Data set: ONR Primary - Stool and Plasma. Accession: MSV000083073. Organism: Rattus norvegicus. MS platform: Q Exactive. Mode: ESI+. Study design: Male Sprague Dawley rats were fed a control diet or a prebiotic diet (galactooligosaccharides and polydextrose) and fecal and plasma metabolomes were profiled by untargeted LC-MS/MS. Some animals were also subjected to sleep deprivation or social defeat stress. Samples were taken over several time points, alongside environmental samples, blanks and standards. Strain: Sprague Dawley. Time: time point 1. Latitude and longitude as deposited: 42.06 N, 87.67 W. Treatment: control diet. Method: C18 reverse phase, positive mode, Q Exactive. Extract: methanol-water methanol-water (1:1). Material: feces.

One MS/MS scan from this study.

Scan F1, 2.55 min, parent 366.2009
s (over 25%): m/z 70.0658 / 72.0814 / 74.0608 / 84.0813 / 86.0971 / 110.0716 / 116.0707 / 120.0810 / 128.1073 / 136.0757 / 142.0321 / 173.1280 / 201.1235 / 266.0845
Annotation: [M+H]+ of C18H27N3O5; a weak lead is Thr-Val-Phe, CC(C)C(NC(=O)C(N)C(C)O)C(=O)NC(Cc1ccccc1)C(=O)O or something close to it.
Possible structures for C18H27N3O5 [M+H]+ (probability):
Val-Thr-Phe, CC(C)C(N)C(=O)NC(C(=O)NC(Cc1ccccc1)C(=O)O)C(C)O: 30%
Thr-Val-Phe, CC(C)C(NC(=O)C(N)C(C)O)C(=O)NC(Cc1ccccc1)C(=O)O: 4%
not listed: 66%
Annotated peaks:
201.1235 = C9H17N2O3+
173.1280 = C8H17N2O2+
136.0757 = C8H10NO+
128.1073 = C7H14NO+
120.0810 = C8H10N+
116.0707 = C5H10NO2+
110.0716 = C5H8N3+
86.0971 = C5H12N+
84.0813 = C5H10N+
74.0608 = C3H8NO+
72.0814 = C4H10N+
70.0658 = C4H8N+
